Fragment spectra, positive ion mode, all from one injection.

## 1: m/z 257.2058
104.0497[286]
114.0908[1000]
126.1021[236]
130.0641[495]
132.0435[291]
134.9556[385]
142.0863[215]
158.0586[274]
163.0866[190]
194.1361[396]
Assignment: No confident formula. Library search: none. Observed at 3.9 min.

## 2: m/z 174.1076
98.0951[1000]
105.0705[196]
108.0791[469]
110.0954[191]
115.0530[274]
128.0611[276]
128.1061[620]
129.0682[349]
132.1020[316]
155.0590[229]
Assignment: No confident formula. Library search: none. Observed at 4.0 min.

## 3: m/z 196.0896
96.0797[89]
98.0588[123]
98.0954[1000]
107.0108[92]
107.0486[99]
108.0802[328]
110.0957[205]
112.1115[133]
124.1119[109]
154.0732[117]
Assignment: Tentative formulas, best first: C9H14N3S+ 0.14. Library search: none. Observed at 4.0 min.

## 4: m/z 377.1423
129.1015[66] <C6H13N2O+>
136.0752[80] <C8H10NO+>
146.0592[75] <C9H8NO+>
172.0867[228] <C10H10N3+>
181.0862[81] <C10H13O3+>
198.0666[106]
200.0813[77] <C11H10N3O+>
243.0872[1000]
244.0887[84]
377.1457[523] <C17H21N4O6+ precursor>
Assignment: Likely Riboflavin, Cc1cc2nc3c(=O)[nH]c(=O)nc-3n(CC(O)C(O)C(O)CO)c2cc1C (C17H20N4O6, [M+H]+). Observed at 4.0 min.
Chance of each structure for C17H20N4O6 [M+H]+: Riboflavin, Cc1cc2nc3c(=O)[nH]c(=O)nc-3n(CC(O)C(O)C(O)CO)c2cc1C 0.76; Cc1cc2nc(-c3nnco3)c(=O)n(CC(O)C(O)C(O)CO)c2cc1C 0.09; Cc1cc2nc3[nH]c(=O)n(CC(O)C(O)C(O)CO)c(=O)c3nc2cc1C 0.05; not listed 0.10

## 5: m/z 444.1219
116.0159[825] <C4H6NOS+>
144.0100[338] <C5H6NO2S+>
162.0212[496] <C5H8NO3S+>
176.0534[192]
183.1489[202] <C10H19N2O+>
202.0684[609]
211.1451[213]
265.0647[350]
305.0956[1000]
323.1056[721]
Assignment: Ion formula probably C18H26N3O6S2+. Observed at 4.1 min.

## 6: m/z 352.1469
120.0798[410] <C8H10N+>
128.1061[837] <C7H14NO+>
132.1012[810] <C6H14NO2+>
133.1029[370]
147.0915[509] <C9H11N2+>
159.0916[621] <C10H11N2+>
173.0707[480] <C10H9N2O+>
173.1072[1000] <C11H13N2+>
218.0908[333] <C11H12N3O2+>
352.1502[359] <C16H22N3O6+ precursor>
Assignment: Tentatively Cc1cc2nc(C(N)=O)c(=O)n(CC(O)C(O)C(O)CO)c2cc1C (C16H21N3O6, [M+H]+). Observed at 4.2 min.
Chance of each structure for C16H21N3O6 [M+H]+: Cc1cc2nc(C(N)=O)c(=O)n(CC(O)C(O)C(O)CO)c2cc1C 0.54; Cc1ccc2nc(C(N)=O)c(=O)n(CC(O)C(O)C(O)CO)c2c1C 0.08; not listed 0.38

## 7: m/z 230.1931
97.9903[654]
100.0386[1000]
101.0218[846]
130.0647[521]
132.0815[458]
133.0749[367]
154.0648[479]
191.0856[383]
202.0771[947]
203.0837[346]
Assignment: No confident formula. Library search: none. Observed at 4.2 min.

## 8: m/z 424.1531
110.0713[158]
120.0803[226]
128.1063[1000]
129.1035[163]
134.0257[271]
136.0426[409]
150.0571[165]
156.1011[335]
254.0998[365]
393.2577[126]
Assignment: No confident formula. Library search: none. Observed at 4.2 min.

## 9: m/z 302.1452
120.0795[391] <C8H10N+>
130.0644[385] <C9H8N+>
132.0803[356] <C9H10N+>
155.0600[1000] <C10H7N2+>
159.0923[779] <C10H11N2+>
192.0934[371]
220.0900[383]
228.0595[363]
256.1458[331] <C15H18N3O+>
273.0669[535]
Assignment: [M+H]+ of C16H19N3O3; a weak lead is trp-pro, NC(Cc1c[nH]c2ccccc12)C(=O)N1CCCC1C(=O)O or something close to it. A better scan would help confirm this. Observed at 4.2 min.
Chance of each structure for C16H19N3O3 [M+H]+: trp-pro, NC(Cc1c[nH]c2ccccc12)C(=O)N1CCCC1C(=O)O 0.62; not listed 0.38

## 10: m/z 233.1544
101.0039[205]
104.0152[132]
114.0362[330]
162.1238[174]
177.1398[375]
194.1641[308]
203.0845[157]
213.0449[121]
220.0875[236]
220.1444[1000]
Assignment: No confident formula. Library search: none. Observed at 4.4 min.

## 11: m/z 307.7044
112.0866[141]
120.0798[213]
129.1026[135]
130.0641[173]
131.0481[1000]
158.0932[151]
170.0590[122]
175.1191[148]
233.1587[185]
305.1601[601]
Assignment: No confident formula. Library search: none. Observed at 4.5 min.

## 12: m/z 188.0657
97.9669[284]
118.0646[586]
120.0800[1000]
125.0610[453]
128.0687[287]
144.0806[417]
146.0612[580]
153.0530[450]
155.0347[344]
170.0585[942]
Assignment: Ion formula C9H11NNaO2+; adduct and structure open. This ion alone may not settle the call. Observed at 4.5 min.

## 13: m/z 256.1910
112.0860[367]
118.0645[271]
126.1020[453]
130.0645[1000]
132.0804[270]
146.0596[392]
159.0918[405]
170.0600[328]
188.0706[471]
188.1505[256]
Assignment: No confident formula. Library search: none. Observed at 4.6 min.

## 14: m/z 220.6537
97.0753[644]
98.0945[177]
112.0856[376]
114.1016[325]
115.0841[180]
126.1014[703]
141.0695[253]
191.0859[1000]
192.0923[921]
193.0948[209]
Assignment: No confident formula. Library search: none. Observed at 4.6 min.

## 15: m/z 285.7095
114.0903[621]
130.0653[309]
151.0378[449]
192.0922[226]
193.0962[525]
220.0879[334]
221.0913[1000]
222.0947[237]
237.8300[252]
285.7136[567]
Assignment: No confident formula. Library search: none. Observed at 4.7 min.

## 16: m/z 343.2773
114.0908[637] <C6H12NO+>
118.0672[308]
130.0643[336] <C9H8N+>
134.9556[536]
188.0706[314] <C11H10NO2+>
192.0919[259]
213.1721[275]
220.0875[723]
230.1980[323] <C10H24N5O+>
343.2810[1000] <C16H35N6O2+ precursor>
Assignment: Ion formula probably C16H35N6O2+. A better scan would help confirm this. Observed at 4.9 min.

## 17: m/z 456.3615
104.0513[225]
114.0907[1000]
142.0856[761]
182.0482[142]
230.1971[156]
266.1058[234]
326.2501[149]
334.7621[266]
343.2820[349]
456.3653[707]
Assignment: No confident formula. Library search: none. Observed at 4.9 min.

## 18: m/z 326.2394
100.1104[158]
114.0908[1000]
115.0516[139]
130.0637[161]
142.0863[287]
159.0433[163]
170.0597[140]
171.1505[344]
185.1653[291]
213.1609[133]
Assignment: By mass alone: 100.1104 C6H14N+. No confident formula. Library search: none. Observed at 5.0 min.

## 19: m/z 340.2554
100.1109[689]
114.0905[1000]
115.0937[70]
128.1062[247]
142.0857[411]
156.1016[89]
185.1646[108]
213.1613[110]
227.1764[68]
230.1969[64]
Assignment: By mass alone: 100.1109 C6H14N+. Tentative formulas, best first: C18H34N3O3+ 0.18. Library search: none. Observed at 5.2 min.

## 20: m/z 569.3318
133.0854[1000]
134.0888[64]
177.1125[438]
221.1381[99]
239.1491[76]
327.2029[62]
371.2272[66]
415.2527[62]
459.2791[61] <C26H39N2O5+>
569.3344[150] <C31H45N4O6+ precursor>
Assignment: Ion formula probably C31H45N4O6+. This ion alone may not settle the call. Observed at 6.3 min.

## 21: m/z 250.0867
105.0688[638] <C8H9+>
112.0207[1000] <C5H6NS+>
117.0562[314]
117.0687[354] <C9H9+>
119.0849[453] <C9H11+>
128.0612[597]
129.0694[395] <C10H9+>
130.0649[850] <C9H8N+>
131.0719[687]
146.0955[417] <C10H12N+>
Assignment: Likely formula C13H15NO2S ([M+H]+, ion C13H16NO2S+). Observed at 6.7 min.

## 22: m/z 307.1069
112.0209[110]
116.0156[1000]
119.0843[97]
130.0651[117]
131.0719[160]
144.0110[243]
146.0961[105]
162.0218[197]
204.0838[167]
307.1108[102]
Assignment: Tentative formulas, best first: C15H19N2O3S+ 0.27. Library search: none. Observed at 7.7 min.

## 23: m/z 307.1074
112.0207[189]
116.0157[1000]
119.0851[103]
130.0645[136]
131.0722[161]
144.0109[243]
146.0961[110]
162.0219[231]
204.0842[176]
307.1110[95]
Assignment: Tentative formulas, best first: C15H19N2O3S+ 0.09. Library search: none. Observed at 7.8 min.

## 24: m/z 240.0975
115.0536[428] <C9H7+>
117.0691[849] <C9H9+>
152.0613[804]
153.0687[522] <C12H9+>
165.0704[544] <C13H9+>
181.0643[376] <C13H9O+>
194.0969[686] <C14H12N+>
195.0795[356] <C14H11O+>
222.0906[436] <C15H12NO+>
225.0784[1000]
Assignment: Ion formula probably C15H14NO2+. Observed at 7.8 min.

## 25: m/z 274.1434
95.0844[337] <C7H11+>
96.0798[332] <C6H10N+>
102.0540[259] <C4H8NO2+>
104.0516[351]
105.0331[580] <C7H5O+>
120.0643[1000] <C4H10NO3+>
133.0310[657]
144.0832[441]
180.1387[469]
190.0900[698]
Assignment: Ion formula probably C16H20NO3+. A better scan would help confirm this. Observed at 7.9 min.

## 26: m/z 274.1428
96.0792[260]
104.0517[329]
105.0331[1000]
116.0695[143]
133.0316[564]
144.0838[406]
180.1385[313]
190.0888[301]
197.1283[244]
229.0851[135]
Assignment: Ion formula probably C16H20NO3+. A better scan would help confirm this. Observed at 7.9 min.

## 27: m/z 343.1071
104.0487[112] <C7H6N+>
116.0157[1000] <C4H6NOS+>
144.0108[296] <C5H6NO2S+>
155.0851[269] <C12H11+>
162.0219[314] <C5H8NO3S+>
165.0698[179]
182.0962[284] <C13H12N+>
197.0417[142] <C13H9S+>
240.0842[395] <C15H14NS+>
343.1109[312] <C18H19N2O3S+ precursor>
Assignment: Ion formula probably C18H19N2O3S+. Observed at 8.3 min.

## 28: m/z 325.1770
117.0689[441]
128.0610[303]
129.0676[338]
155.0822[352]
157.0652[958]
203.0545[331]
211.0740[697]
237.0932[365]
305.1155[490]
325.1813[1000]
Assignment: Ion formula probably C21H25O3+. Observed at 8.4 min.

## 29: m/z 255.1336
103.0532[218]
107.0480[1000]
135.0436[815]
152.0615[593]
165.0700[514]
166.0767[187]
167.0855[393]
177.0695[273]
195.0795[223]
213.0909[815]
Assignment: Tentative formulas, best first: C17H19O2+ 0.39. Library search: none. Observed at 8.7 min.

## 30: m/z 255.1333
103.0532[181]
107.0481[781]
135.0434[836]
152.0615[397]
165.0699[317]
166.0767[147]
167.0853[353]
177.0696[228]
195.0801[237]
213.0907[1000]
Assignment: Tentative formulas, best first: C17H19O2+ 0.37. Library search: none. Observed at 8.8 min.

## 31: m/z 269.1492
103.0531[151] <C8H7+>
107.0485[540] <C7H7O+>
135.0436[1000] <C8H7O2+>
152.0619[165]
165.0694[171] <C13H9+>
167.0849[151] <C13H11+>
212.0824[157]
213.0902[862] <C14H13O2+>
214.0952[172]
269.1522[187] <C18H21O2+ precursor>
Assignment: Ion formula probably C18H21O2+. A better scan would help confirm this. Observed at 9.2 min.

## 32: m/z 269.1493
103.0530[136] <C8H7+>
107.0482[592] <C7H7O+>
135.0433[806] <C8H7O2+>
152.0615[181]
165.0700[151] <C13H9+>
167.0852[199] <C13H11+>
177.0694[114]
195.0801[168] <C14H11O+>
213.0906[1000] <C14H13O2+>
214.0941[143]
Assignment: Ion formula probably C18H21O2+. A better scan would help confirm this. Observed at 9.2 min.

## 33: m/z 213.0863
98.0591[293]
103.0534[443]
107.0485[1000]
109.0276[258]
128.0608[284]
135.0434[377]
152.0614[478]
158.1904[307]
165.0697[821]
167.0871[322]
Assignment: Possibly a dimer of the ion at 107.0485. No confident formula. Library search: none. Observed at 9.3 min.

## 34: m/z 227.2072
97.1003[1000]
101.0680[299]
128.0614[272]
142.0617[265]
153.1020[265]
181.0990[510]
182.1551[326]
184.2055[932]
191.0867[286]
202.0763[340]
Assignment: No confident formula. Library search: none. Observed at 9.4 min.

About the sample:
Source: Photorhabdus or Xenorhabdus
Mass spectrometer: impact
Preparation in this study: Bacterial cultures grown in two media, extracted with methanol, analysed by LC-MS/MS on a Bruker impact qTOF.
Sample metadata: method: Bruker impact qTOF LC-MS/MS; material: bacterial culture extract; extract: methanol
Project: PhotoXeno Thai screen
